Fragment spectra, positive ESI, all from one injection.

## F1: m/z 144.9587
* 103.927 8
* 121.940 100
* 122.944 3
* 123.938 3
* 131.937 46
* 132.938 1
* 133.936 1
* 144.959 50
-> Reads as inorganic or metal-containing ion. tR 8.7 min.

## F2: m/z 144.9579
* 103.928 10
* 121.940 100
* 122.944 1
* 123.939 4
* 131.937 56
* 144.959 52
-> Reads as inorganic or metal-containing ion. tR 8.6 min.

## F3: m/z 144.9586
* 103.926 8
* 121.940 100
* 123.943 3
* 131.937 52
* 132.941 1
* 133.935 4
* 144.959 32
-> Reads as inorganic or metal-containing ion. tR 8.6 min.

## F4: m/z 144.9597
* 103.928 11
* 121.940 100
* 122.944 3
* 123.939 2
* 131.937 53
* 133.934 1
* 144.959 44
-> Reads as inorganic or metal-containing ion. tR 8.8 min.

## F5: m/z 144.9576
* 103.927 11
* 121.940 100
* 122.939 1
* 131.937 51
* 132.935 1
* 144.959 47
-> Reads as inorganic or metal-containing ion. tR 8.8 min.

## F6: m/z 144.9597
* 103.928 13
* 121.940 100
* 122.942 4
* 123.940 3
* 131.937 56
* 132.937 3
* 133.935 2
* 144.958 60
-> Reads as inorganic or metal-containing ion. tR 8.5 min.

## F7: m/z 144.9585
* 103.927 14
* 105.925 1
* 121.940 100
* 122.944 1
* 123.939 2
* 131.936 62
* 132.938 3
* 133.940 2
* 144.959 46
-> Reads as inorganic or metal-containing ion. tR 8.6 min.

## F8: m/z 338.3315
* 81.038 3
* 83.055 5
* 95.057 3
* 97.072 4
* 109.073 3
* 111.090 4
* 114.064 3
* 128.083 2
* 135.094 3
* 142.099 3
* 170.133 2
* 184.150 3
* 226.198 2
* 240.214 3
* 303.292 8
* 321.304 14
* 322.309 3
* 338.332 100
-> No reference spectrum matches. Formula: undetermined. Neutral losses: NH3 to 321.304, H2O + NH3 to 303.292. tR 8.2 min.

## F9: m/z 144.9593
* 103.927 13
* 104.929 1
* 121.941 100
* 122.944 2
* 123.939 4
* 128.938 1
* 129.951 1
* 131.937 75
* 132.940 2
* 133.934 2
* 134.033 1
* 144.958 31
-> Reads as inorganic or metal-containing ion. tR 8.4 min.

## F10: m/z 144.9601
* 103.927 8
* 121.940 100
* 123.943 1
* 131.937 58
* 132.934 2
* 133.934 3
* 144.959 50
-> Reads as inorganic or metal-containing ion. tR 8.3 min.

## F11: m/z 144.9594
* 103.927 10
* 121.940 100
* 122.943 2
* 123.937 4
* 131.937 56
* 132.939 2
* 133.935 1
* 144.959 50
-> Reads as inorganic or metal-containing ion. tR 8.7 min.

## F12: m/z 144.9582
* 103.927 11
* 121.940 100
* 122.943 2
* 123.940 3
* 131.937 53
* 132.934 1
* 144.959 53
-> Reads as inorganic or metal-containing ion. tR 8.4 min.

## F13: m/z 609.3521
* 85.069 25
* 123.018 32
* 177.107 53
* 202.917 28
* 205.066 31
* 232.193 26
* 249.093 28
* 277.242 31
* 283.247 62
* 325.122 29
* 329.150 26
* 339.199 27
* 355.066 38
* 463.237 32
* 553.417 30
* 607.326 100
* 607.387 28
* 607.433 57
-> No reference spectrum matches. Formula: undetermined. tR 8.7 min.

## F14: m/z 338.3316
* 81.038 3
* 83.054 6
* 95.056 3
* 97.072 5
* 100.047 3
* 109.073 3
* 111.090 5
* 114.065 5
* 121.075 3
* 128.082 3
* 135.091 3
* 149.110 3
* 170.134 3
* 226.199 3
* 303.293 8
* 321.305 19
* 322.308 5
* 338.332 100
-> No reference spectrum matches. Formula: undetermined. Neutral losses: H2O + NH3 to 303.293. tR 8.2 min.

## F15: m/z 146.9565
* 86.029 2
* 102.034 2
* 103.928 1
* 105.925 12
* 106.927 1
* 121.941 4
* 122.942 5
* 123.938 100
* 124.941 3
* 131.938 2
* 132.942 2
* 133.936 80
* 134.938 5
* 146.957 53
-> Reads as inorganic or metal-containing ion. tR 8.6 min.

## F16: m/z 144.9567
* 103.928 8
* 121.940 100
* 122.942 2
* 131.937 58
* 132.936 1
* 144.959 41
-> Reads as inorganic or metal-containing ion. tR 8.8 min.

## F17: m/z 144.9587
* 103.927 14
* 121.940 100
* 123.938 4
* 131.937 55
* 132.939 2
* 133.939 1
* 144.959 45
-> Reads as inorganic or metal-containing ion. tR 8.5 min.

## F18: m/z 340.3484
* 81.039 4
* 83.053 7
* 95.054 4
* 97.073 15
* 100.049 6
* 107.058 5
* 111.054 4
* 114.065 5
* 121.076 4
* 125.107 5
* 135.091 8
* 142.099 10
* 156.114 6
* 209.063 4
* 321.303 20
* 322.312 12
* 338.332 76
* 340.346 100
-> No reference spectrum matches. Formula: undetermined. tR 8.8 min.

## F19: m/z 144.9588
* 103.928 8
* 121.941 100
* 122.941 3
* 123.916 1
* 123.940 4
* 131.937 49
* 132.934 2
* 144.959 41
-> Reads as inorganic or metal-containing ion. tR 8.5 min.

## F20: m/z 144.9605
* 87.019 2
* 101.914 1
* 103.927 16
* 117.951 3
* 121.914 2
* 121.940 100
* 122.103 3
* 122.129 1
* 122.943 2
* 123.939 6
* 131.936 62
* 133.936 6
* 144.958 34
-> Reads as inorganic or metal-containing ion. tR 8.2 min.

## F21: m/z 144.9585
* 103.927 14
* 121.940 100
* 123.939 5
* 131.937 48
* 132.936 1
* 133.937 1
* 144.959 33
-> Reads as inorganic or metal-containing ion. tR 8.8 min.

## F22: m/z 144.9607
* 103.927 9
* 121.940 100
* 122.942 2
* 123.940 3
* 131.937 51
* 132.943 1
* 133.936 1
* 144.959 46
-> Reads as inorganic or metal-containing ion. tR 8.6 min.

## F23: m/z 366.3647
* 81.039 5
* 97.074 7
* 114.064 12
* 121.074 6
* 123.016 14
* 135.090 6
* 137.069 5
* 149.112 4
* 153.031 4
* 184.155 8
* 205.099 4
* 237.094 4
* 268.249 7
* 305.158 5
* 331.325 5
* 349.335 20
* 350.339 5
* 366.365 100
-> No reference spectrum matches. Formula: undetermined. Neutral losses: NH3 to 349.335, H2O + NH3 to 331.325. tR 8.8 min.

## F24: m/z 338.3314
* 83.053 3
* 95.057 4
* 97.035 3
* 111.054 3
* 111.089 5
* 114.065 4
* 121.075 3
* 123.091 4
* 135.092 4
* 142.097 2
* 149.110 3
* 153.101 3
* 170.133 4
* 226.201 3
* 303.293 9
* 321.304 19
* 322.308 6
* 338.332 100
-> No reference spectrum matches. Formula: undetermined. Neutral losses: NH3 to 321.304, H2O + NH3 to 303.293. tR 8.2 min.

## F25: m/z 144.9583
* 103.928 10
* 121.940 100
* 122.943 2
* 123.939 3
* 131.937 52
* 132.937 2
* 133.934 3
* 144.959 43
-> Reads as inorganic or metal-containing ion. tR 8.7 min.

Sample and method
Acquired on: maXis
Sample metadata: run type: blank
Title: 20200205 FecalKit LCMS Evaluation
